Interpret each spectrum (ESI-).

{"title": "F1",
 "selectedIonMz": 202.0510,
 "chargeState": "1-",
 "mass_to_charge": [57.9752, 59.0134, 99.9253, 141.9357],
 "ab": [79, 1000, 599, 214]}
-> Ion formula probably C11H8NO3-. Estimated probability 0.53. It comes off at 2.2 min. CE 35.
Fragment ions: 59.0134 C2H3O2-
Ranked candidates for C11H9NO3 [M-H]-: acetyl 1H-indole-3-carboxylate, CC(=O)OC(=O)c1c[nH]c2ccccc12 (0.24) | not listed (0.76)

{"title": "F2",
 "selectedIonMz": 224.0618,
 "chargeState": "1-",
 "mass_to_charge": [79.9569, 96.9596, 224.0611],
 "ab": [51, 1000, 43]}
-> Likely multiply charged ion. Another ion of the same compound would help confirm this. Estimated probability 0.90. It comes off at 2.3 min. CE 35.

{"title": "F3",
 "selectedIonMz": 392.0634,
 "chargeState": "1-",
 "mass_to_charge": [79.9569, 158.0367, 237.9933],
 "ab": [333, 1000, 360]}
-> Likely formula C18H19NO5S2 ([M-H]-, ion C18H18NO5S2-). Estimated probability 0.78. It comes off at 2.3 min. CE 35.
Fragment ions: 237.9933 C10H6O5S-• | 158.0367 C10H6O2-•
Ranked candidates for C18H19NO5S2 [M-H]-: CNCCC(Oc1cccc2c(OS(=O)(=O)O)cccc12)c1cccs1 (in silico) (0.15) | not listed (0.85)

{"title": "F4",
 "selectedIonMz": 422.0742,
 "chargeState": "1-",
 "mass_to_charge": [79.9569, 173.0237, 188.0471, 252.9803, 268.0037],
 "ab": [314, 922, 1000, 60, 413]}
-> Tentatively 5-hydroxy-6-methoxy duloxetine sulfate*, CNCCC(Oc1cccc2c(OS(=O)(=O)O)c(OC)ccc12)c1cccs1 or a related isomer (C19H21NO6S2, [M-H]-). Class: Organic sulfuric acids and derivatives. Estimated probability 0.53. It comes off at 3.4 min. CE 35.
Fragment ions: 268.0037 C11H8O6S-• | 188.0471 C11H8O3-•
Ranked candidates for C19H21NO6S2 [M-H]-: 5-hydroxy-6-methoxy duloxetine sulfate*, CNCCC(Oc1cccc2c(OS(=O)(=O)O)c(OC)ccc12)c1cccs1 (0.44) | not listed (0.56)

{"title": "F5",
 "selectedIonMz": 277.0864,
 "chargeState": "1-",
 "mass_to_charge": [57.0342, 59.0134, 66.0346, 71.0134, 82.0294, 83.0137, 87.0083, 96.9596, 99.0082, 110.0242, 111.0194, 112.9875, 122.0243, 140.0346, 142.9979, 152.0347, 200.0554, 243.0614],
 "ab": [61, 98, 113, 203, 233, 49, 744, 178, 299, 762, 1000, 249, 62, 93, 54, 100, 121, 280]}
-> Ranked ion formulas (unconfirmed): C10H17N2O5S- (92% of fragment height). The first would be C10H18N2O5S as [M-H]-. Assuming C10H17N2O5S-: assigned ions: 200.0554 C8H10NO5-, 152.0347 C7H6NO3-, 142.9979 C5H3O5-, 140.0346 C6H6NO3-, 122.0243 C6H4NO2-, 112.9875 C4HO4-, 111.0194 C4H3N2O2-, 110.0242 C5H4NO2-, 99.0082 C4H3O3-, 96.9596 HO4S-, 87.0083 C3H3O3-, 83.0137 C4H3O2-, 82.0294 C4H4NO-, 71.0134 C3H3O2-, 66.0346 C4H4N-, 59.0134 C2H3O2-, 57.0342 C3H5O-. It comes off at 4.3 min. CE 35.

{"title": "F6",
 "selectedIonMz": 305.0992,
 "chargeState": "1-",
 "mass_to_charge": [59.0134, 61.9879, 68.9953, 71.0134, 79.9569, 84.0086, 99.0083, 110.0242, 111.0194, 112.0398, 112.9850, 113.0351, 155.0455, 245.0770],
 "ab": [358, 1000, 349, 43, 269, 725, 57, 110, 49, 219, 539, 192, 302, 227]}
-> Ion formula probably C11H17N2O8-. Estimated probability 0.88. It comes off at 4.3 min. CE 35.
Fragment ions: 245.0770 C9H13N2O6- (loss of C2H4O2) | 155.0455 C6H7N2O3- | 113.0351 C4H5N2O2- | 112.0398 C5H6NO2- | 111.0194 C4H3N2O2- | 110.0242 C5H4NO2- | 99.0083 C4H3O3- | 84.0086 C3H2NO2- | 71.0134 C3H3O2- | 59.0134 C2H3O2-

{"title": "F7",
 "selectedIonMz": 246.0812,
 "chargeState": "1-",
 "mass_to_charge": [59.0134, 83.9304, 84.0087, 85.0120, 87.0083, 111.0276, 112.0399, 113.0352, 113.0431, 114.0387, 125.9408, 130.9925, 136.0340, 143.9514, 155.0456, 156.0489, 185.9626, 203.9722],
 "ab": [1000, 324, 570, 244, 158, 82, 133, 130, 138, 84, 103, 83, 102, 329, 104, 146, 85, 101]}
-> Likely formula C9H14N2O6 ([M-H]-, ion C9H13N2O6-). What was isolated is the M+1 isotope of that ion. Estimated probability 0.92. It comes off at 4.4 min. CE 35.

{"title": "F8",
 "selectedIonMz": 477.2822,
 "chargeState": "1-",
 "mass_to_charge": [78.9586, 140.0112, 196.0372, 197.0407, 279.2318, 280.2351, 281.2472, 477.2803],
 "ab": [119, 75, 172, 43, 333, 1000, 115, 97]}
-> Ion formula C23H43NO7P-; adduct and structure open. What was isolated is the M+1 isotope of that ion. It comes off at 5.6 min. CE 35.

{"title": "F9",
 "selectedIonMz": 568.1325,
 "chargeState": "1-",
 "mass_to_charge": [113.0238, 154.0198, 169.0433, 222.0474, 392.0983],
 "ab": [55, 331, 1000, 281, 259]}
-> Precursor loses C6H8O6 to 392.0983. Fragments with one fitting formula: 113.0238 C5H5O3-. It comes off at 5.8 min. CE 35.

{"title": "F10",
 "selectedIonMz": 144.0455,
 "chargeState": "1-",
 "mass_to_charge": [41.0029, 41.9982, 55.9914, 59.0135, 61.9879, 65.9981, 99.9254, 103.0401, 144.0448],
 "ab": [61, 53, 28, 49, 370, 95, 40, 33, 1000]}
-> Ion formula C9H6NO-; adduct and structure open. It comes off at 5.8 min. CE 35.

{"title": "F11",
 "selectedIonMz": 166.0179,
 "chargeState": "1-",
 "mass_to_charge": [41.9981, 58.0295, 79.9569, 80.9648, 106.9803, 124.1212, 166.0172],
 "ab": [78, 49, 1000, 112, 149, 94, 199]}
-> [M-H]- of C4H9NO4S, probably N-Acetyltaurine, CC(=O)NCCS(=O)(=O)O. Estimated probability 0.71. It comes off at 5.8 min. CE 35.
Fragment ions: 166.0172 C4H8NO4S- precursor | 106.9803 C2H3O3S- (loss of C2H5NO) | 80.9648 HO3S- (loss of C4H7NO) | 58.0295 C2H4NO- | 41.9981 CNO- cyanate
Ranked candidates for C4H9NO4S [M-H]-: N-Acetyltaurine, CC(=O)NCCS(=O)(=O)O (0.71) | not listed (0.29)

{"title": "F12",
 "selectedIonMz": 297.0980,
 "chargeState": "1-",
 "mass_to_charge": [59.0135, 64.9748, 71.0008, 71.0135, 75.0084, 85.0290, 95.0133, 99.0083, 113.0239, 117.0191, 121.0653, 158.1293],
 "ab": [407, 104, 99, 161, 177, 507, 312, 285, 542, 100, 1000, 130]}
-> Tentatively Cc1ccc(OC2OC(C(=O)O)C(O)C(O)C2O)cc1C or a related isomer (C14H18O7, [M-H]-). Class: Organooxygen compounds. Estimated probability 0.51. It comes off at 6.0 min. CE 35.
Fragment ions: 121.0653 C8H9O- | 117.0191 C4H5O4- | 113.0239 C5H5O3- | 99.0083 C4H3O3- | 95.0133 C5H3O2- | 85.0290 C4H5O2- | 75.0084 C2H3O3- | 71.0135 C3H3O2- | 59.0135 C2H3O2-

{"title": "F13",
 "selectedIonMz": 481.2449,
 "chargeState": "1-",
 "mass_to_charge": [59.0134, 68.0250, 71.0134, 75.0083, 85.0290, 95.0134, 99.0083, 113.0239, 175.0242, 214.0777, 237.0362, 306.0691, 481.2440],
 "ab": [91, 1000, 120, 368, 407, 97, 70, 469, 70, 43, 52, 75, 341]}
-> Likely formula C25H38O9 ([M-H]-, ion C25H37O9-). Estimated probability 0.91. It comes off at 6.3 min. CE 35.
Fragment ions: 481.2440 C25H37O9- precursor | 175.0242 C6H7O6- | 113.0239 C5H5O3- | 99.0083 C4H3O3- | 95.0134 C5H3O2- | 85.0290 C4H5O2- | 75.0083 C2H3O3- | 71.0134 C3H3O2- | 59.0134 C2H3O2-
Ranked candidates for C25H38O9 [M-H]-: 11-beta-hydroxyandrosterone-3-glucuronide, CC12CC(O)C3C(CCC4CC(OC5OC(C(=O)O)C(O)C(O)C5O)CCC43C)C1CCC2=O (0.22) | CC12CCC3C(CCC4CC(OC5OC(C(=O)O)C(O)C(O)C5O)CC(O)C43C)C1CCC2=O (0.04) | not listed (0.74)

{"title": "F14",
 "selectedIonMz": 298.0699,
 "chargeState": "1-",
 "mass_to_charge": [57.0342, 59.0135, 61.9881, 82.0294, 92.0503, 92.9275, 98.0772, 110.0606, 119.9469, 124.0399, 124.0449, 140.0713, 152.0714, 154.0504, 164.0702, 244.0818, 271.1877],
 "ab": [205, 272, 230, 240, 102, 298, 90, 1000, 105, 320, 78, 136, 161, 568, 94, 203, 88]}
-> Ranked ion formulas (unconfirmed): C10H17ClNO7- (74% of fragment height); C9H17NO8P- (68% of fragment height). Assuming C10H17ClNO7-: assigned ions: 244.0818 C10H14NO6-, 164.0702 C9H10NO2-, 154.0504 C7H8NO3-, 152.0714 C8H10NO2-, 140.0713 C7H10NO2-, 124.0399 C6H6NO2-, 110.0606 C6H8NO-, 92.0503 C6H6N-, 82.0294 C4H4NO-, 59.0135 C2H3O2-, 57.0342 C3H5O-. It comes off at 6.6 min. CE 35.

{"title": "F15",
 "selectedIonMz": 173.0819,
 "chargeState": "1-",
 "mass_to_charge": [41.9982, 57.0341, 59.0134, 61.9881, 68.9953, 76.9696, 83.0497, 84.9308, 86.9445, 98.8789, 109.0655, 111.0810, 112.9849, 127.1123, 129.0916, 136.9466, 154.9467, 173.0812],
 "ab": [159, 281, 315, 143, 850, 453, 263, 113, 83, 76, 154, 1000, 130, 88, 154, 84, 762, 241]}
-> Ion formula C8H13O4-; adduct and structure open. Much of the strong signal is not assigned to this ion. It comes off at 6.6 min. CE 35.

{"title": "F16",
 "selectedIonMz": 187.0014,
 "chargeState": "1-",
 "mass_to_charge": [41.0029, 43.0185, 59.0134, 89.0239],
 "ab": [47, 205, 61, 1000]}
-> Precursor loses H3PO4 to 89.0239. Ranked ion formulas (unconfirmed): C3H8O7P- (95% of fragment height). The first would be C3H9O7P as [M-H]-. Assuming C3H8O7P-: assigned ions: 89.0239 C3H5O3-, 59.0134 C2H3O2-, 43.0185 C2H3O-, 41.0029 C2HO-. It comes off at 6.9 min. CE 35.

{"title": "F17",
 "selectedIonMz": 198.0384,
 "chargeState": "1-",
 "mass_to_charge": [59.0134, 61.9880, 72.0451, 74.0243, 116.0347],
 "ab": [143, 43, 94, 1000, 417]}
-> Fragments with one fitting formula: 116.0347 C4H6NO3-, 74.0243 C2H4NO2-, 72.0451 C3H6NO-, 59.0134 C2H3O2-. It comes off at 7.2 min. CE 35.

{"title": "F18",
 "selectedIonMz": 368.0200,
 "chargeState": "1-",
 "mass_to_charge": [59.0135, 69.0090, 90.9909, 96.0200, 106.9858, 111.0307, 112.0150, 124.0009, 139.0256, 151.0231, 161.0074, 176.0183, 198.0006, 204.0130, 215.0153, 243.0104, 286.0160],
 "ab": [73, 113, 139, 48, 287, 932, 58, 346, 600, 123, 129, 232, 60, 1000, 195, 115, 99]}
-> Fragments with one fitting formula: 69.0090 C2HN2O-, 59.0135 C2H3O2-. It comes off at 7.4 min. CE 35.

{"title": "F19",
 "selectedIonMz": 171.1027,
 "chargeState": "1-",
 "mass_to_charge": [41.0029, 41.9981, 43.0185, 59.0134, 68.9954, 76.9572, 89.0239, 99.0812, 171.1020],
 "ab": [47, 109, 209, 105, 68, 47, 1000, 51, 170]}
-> Tentatively 3-Hexenyl lactate, CCC=CCCOC(=O)C(C)O (C9H16O3, [M-H]-). Estimated probability 0.69. It comes off at 7.8 min. CE 35.
Fragment ions: 171.1020 C9H15O3- precursor | 99.0812 C6H11O- (loss of C3H4O2) | 89.0239 C3H5O3- (loss of C6H10) | 59.0134 C2H3O2- | 43.0185 C2H3O- | 41.0029 C2HO-
Ranked candidates for C9H16O3 [M-H]-: 3-Hexenyl lactate, CCC=CCCOC(=O)C(C)O (0.69) | not listed (0.31)

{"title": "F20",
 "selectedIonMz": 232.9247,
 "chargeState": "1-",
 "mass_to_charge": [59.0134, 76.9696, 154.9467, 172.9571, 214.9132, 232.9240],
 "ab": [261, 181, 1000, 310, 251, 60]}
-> Likely inorganic or metal-containing ion. Estimated probability 0.80. It comes off at 8.0 min. CE 35.

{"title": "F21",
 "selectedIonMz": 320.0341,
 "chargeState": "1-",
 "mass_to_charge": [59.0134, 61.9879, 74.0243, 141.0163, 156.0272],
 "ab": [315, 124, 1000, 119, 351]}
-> Fragments with one fitting formula: 74.0243 C2H4NO2-, 59.0134 C2H3O2-. It comes off at 8.3 min. CE 35.

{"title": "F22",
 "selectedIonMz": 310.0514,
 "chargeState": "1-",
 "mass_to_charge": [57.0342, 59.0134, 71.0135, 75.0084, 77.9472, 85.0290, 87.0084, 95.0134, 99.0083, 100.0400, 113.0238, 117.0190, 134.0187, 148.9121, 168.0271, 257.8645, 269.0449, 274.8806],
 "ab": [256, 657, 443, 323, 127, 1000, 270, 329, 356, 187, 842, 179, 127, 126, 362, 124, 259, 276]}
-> Precursor loses C6H8O6 to 134.0187. Fragments with one fitting formula: 117.0190 C4H5O4-, 113.0238 C5H5O3-, 100.0400 C4H6NO2-, 99.0083 C4H3O3-, 95.0134 C5H3O2-, 87.0084 C3H3O3-, 85.0290 C4H5O2-, 75.0084 C2H3O3-, 71.0135 C3H3O2-, 59.0134 C2H3O2-, 57.0342 C3H5O-. It comes off at 8.9 min. CE 35.

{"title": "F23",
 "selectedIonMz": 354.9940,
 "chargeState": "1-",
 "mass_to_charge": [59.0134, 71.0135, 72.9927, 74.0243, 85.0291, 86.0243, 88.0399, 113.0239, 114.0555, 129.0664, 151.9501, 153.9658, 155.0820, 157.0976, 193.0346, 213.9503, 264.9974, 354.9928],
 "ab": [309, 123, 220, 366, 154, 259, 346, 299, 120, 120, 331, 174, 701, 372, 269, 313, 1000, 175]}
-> Fragments with one fitting formula: 129.0664 C5H9N2O2-, 114.0555 C5H8NO2-, 113.0239 C5H5O3-, 88.0399 C3H6NO2-, 86.0243 C3H4NO2-, 85.0291 C4H5O2-, 74.0243 C2H4NO2-, 72.9927 C2HO3-, 71.0135 C3H3O2-, 59.0134 C2H3O2-. It comes off at 9.1 min. CE 35.

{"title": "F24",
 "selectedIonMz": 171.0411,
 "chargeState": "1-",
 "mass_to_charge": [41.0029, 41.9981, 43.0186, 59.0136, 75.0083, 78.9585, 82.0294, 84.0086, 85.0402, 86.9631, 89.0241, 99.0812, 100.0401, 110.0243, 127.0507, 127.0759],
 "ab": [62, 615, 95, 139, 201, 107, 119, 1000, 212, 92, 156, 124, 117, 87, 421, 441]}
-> Likely formula C6H8N2O4 ([M-H]-, ion C6H7N2O4-). Estimated probability 0.72. It comes off at 9.2 min. CE 35.
Fragment ions: 127.0507 C5H7N2O2- (loss of CO2) | 110.0243 C5H4NO2- (loss of CH3NO2) | 100.0401 C4H6NO2- (loss of C2HNO2) | 89.0241 C3H5O3- (loss of C3H2N2O) | 85.0402 C3H5N2O- (loss of C3H2O3) | 84.0086 C3H2NO2- (loss of C3H5NO2) | 82.0294 C4H4NO- (loss of C2H3NO3) | 75.0083 C2H3O3- (loss of C4H4N2O) | 59.0136 C2H3O2- | 43.0186 C2H3O- | 41.9981 CNO- | 41.0029 C2HO-
Ranked candidates for C6H8N2O4 [M-H]-: 3-(5-oxoisoxazolin-4-yl)-L-alanine, NC(Cc1c[nH]oc1=O)C(=O)O (0.38) | 2-amino-3-(5-oxo-4,5-dihydro-1,2-oxazol-4-yl)propanoic acid, NC(CC1C=NOC1=O)C(=O)O (0.20) | BIOYA, NC(Cn1ccc(=O)o1)C(=O)O (0.10) | not listed (0.32)

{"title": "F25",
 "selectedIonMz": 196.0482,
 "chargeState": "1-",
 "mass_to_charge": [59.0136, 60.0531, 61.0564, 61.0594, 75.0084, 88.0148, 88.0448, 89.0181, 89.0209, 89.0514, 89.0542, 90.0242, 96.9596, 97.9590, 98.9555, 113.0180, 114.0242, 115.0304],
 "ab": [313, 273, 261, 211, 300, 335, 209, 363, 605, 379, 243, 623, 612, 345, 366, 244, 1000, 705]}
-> Fragments with one fitting formula: 75.0084 C2H3O3-, 59.0136 C2H3O2-. It comes off at 9.3 min. CE 35.

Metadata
Source: Homo sapiens
Mass spectrometer: Thermo Orbitrap Fusion Lumos Tribrid
Run details: time: day 28 after CAR T infusion; method: HILIC negative; clinical group: leukemia, short-term responder to CD19 CAR T therapy; material: bone marrow serum; treatment: CD19 CAR T cell therapy; outcome: Short term responders
Title: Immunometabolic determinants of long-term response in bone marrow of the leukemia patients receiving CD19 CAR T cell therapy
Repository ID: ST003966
